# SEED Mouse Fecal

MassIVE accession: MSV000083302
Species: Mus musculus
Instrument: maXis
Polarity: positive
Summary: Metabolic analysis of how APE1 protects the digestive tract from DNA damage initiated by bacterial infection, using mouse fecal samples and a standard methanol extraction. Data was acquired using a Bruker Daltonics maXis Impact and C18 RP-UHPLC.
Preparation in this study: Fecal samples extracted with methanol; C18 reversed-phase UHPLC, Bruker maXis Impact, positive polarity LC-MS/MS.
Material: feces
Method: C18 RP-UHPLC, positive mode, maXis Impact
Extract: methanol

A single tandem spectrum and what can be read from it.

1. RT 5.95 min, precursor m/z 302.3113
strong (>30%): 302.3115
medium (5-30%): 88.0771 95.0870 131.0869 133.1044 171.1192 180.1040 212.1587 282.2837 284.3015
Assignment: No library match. Formula: undetermined. Losses from the precursor: H2O to 284.3015. Low-mass fragments fit 95.0870 C7H11+, 88.0771 C4H10NO+.
